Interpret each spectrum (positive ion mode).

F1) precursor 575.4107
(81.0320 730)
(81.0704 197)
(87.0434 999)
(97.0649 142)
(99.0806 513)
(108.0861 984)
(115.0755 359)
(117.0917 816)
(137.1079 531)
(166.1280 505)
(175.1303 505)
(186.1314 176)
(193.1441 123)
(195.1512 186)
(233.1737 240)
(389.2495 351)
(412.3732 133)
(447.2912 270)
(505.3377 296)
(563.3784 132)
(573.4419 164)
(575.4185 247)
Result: By mass alone: 115.0755 C6H11O2+, 99.0806 C6H11O+, 97.0649 C6H9O+, 87.0434 C4H7O2+. Formula: undetermined. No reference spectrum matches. tR 9.2 min.

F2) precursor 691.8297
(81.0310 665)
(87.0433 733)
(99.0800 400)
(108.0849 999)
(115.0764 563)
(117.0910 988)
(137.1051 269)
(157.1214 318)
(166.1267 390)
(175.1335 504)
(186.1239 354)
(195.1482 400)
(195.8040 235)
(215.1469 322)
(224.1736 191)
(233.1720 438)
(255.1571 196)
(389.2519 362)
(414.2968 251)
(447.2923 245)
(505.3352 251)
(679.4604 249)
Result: By mass alone: 117.0910 C6H13O2+, 99.0800 C6H11O+. Formula: undetermined. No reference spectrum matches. tR 9.0 min.

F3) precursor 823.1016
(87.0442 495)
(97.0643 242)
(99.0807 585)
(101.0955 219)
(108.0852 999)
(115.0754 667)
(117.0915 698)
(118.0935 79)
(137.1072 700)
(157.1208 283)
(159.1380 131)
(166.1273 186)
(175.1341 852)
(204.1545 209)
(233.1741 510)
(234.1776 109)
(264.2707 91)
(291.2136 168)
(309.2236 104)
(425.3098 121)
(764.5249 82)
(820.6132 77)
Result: By mass alone: 159.1380 C9H19O2+, 137.1072 C8H13N2+, 115.0754 C6H11O2+, 101.0955 C6H13O+, 99.0807 C6H11O+, 97.0643 C6H9O+, 87.0442 C4H7O2+. Formula: undetermined. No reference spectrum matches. tR 8.9 min.

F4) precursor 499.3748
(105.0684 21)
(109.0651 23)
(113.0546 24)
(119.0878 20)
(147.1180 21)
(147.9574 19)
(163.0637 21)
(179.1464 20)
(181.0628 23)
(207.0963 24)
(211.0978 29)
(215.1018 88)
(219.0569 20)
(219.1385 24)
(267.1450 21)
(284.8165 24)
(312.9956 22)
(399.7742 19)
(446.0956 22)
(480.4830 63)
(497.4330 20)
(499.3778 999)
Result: Ion formula probably C30H52NaO4+. This scan alone may not settle the call. tR 9.1 min.

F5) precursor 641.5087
(106.0490 332) C3H8NO3+
(135.1151 75)
(145.0601 294) C5H9N2O3+
(163.0717 130) C5H11N2O4+
(163.1472 71) C12H19+
(237.2227 177)
(238.2251 62)
(259.1701 75)
(266.2503 176)
(294.2427 999) C18H32NO2+
(295.2495 103)
(308.2584 250) C19H34NO2+
(312.2503 75)
(313.2545 61)
(326.2674 122) C19H36NO3+
(330.2622 106)
(381.2767 315)
(399.2882 300)
(413.2974 108)
(417.2950 70) C21H41N2O6+
(623.4993 233) C36H67N2O6+ loss of H2O
(624.5099 94)
Result: C36H69N2O7+; most likely C36H68N2O7 as [M+H]+. No structure assigned. Likely class: Carboxylic acids and derivatives. tR 9.0 min.
Ranked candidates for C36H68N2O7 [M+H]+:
Topostin D (D640), CCCCCCCCCCCCCC(CC(=O)NCC(=O)NC(CO)C(=O)O)OC(=O)CCCCCCCCCCCC(C)C: 14%
CC(C)CCCCCCCCCCCC(=O)OC(CCCCCCCCCCC(C)C)CC(=O)NCC(=O)NC(CO)C(=O)O: 14%
NAGlySer 15:0/16:0, CCCCCCCCCCCCCCC(=O)OC(CCCCCCCC)CCCCCCC(=O)NCC(=O)NC(CO)C(=O)O: 4%
none of these: 68%

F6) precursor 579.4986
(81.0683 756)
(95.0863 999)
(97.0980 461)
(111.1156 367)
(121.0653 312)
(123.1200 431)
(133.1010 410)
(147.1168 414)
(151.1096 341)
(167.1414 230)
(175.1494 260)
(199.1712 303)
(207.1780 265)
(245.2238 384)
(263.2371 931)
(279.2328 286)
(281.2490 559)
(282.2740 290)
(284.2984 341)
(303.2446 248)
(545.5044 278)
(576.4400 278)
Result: Ion formula probably C36H67O5+. Much of the strong signal is not assigned to this ion. tR 8.8 min.

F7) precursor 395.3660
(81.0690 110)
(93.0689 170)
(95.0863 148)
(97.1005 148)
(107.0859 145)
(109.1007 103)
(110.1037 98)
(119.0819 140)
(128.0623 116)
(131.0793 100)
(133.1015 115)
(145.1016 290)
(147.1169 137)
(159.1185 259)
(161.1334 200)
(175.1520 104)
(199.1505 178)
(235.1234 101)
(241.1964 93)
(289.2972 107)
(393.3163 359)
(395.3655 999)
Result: Ion formula probably C29H47+. This scan alone may not settle the call. tR 9.0 min.

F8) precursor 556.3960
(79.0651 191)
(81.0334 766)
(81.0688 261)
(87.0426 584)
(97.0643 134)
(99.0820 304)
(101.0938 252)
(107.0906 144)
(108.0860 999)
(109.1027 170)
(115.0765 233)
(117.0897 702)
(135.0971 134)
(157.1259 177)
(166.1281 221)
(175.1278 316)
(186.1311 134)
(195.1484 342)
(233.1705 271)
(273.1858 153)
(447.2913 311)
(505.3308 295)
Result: By mass alone: 97.0643 C6H9O+, 81.0334 C5H5O+. Formula: undetermined. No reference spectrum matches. tR 8.9 min.

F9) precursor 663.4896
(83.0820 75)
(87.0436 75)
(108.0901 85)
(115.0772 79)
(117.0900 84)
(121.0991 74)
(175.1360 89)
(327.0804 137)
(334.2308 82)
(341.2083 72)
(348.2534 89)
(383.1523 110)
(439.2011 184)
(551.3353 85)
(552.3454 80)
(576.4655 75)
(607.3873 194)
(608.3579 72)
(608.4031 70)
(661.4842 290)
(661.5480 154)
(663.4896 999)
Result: Ion formula probably C36H68N2NaO7+. This ion alone may not settle the call. tR 9.0 min.

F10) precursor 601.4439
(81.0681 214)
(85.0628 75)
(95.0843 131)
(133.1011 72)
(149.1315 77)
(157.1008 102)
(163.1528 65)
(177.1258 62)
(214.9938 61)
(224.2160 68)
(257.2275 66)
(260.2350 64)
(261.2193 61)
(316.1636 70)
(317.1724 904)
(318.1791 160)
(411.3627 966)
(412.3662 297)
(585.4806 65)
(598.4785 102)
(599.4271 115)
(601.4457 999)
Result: By mass alone: 157.1008 C12H13+, 133.1011 C10H13+. Formula: undetermined. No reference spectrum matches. tR 9.0 min.

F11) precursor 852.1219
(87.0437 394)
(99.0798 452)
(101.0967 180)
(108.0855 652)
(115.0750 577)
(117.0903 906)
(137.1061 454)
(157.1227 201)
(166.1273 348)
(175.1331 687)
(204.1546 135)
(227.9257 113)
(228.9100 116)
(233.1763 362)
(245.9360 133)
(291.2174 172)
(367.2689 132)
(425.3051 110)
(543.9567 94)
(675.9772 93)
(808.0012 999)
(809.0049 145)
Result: By mass alone: 117.0903 C6H13O2+, 115.0750 C6H11O2+, 87.0437 C4H7O2+. Formula: undetermined. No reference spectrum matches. tR 9.1 min.

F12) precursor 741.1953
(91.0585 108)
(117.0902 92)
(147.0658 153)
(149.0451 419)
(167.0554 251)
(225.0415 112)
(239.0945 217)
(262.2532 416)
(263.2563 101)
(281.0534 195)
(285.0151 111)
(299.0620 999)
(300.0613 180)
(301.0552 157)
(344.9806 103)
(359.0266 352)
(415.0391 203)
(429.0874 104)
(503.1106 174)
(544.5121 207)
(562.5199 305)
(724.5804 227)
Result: By mass alone: 149.0451 C6H5N4O+, 147.0658 C7H7N4+. Formula: undetermined. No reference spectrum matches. tR 9.0 min.

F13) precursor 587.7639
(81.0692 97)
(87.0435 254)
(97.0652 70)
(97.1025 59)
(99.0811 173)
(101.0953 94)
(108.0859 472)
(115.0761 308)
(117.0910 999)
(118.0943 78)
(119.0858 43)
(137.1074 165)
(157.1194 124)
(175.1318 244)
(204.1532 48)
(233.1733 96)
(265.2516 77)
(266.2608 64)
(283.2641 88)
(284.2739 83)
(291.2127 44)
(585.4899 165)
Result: By mass alone: 137.1074 C8H13N2+, 117.0910 C6H13O2+, 87.0435 C4H7O2+. Formula: undetermined. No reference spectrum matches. tR 9.5 min.

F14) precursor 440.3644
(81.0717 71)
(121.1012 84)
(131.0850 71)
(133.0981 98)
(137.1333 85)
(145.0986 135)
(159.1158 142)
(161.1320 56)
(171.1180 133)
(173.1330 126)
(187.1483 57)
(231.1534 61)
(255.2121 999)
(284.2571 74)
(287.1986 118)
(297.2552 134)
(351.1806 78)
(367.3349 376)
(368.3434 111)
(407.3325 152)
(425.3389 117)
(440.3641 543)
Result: By mass alone: 161.1320 C12H17+, 131.0850 C10H11+, 121.1012 C9H13+. Formula: undetermined. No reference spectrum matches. tR 8.9 min.

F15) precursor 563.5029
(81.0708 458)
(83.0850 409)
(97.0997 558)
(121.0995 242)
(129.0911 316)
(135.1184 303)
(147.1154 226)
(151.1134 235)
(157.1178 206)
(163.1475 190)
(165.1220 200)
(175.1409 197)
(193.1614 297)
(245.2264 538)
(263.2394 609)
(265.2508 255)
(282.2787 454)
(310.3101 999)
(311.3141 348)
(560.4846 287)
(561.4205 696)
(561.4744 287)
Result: The ion is C36H67O4+. This scan alone may not settle the call. tR 8.8 min.

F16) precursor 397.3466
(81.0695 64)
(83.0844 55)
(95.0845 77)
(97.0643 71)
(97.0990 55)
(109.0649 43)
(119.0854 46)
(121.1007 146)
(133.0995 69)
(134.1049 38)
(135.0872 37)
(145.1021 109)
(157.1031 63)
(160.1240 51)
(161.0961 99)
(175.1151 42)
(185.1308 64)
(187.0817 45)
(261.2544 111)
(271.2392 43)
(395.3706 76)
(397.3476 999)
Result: The ion is C28H45O+. tR 9.3 min.

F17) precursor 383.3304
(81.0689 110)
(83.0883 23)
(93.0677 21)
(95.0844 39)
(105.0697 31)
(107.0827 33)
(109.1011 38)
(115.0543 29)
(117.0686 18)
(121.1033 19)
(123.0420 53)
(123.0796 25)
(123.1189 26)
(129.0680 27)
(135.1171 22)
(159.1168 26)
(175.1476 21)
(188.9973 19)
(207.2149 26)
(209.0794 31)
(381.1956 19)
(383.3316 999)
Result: Ion formula probably C27H43O+. tR 9.2 min.

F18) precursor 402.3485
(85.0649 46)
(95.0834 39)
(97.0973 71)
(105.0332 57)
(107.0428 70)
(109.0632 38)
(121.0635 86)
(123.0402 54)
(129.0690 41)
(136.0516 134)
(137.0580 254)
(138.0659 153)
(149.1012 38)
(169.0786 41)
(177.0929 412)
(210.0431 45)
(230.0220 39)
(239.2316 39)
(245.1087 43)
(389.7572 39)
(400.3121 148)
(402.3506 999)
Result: By mass alone: 138.0659 C6H8N3O+, 85.0649 C5H9O+. Formula: undetermined. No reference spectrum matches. tR 9.1 min.

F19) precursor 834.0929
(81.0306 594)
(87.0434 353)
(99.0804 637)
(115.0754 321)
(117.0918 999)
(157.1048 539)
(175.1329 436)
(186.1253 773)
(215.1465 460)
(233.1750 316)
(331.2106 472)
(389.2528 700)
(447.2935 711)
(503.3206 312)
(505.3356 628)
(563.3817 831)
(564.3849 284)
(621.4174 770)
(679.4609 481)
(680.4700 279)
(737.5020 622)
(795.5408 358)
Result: By mass alone: 115.0754 C6H11O2+, 99.0804 C6H11O+. Formula: undetermined. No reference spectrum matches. tR 8.9 min.

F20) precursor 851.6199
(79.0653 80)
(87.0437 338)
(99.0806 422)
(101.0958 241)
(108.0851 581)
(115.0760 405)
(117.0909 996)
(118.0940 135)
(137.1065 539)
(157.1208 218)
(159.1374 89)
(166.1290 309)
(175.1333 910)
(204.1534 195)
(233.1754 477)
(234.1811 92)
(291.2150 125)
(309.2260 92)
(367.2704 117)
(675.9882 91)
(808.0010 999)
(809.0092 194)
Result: By mass alone: 159.1374 C9H19O2+, 117.0909 C6H13O2+, 101.0958 C6H13O+, 99.0806 C6H11O+, 87.0437 C4H7O2+. Formula: undetermined. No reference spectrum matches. tR 9.2 min.

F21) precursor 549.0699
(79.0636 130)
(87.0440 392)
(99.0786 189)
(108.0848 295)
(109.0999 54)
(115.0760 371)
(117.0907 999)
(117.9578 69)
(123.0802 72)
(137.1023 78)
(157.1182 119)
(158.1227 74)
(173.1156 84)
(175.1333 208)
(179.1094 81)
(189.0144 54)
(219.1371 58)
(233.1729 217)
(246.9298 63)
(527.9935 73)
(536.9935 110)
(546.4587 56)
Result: By mass alone: 123.0802 C8H11O+, 117.0907 C6H13O2+, 87.0440 C4H7O2+. Formula: undetermined. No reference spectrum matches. tR 9.0 min.

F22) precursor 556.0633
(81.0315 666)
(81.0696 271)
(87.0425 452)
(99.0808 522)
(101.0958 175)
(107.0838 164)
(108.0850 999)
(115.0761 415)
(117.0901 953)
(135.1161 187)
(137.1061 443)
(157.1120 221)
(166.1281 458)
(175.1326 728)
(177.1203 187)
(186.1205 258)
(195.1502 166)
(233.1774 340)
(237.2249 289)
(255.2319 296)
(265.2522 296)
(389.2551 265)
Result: Ion formula probably C22H18Cl2F6N3O3+. This scan alone may not settle the call. tR 8.9 min.

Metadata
Organism: Homo sapiens
MS platform: maXis
Sample metadata: treatment: antibiotic use within <6 months; material: stool; clinical group: vaginal birth; extract: 90% EtOH
Data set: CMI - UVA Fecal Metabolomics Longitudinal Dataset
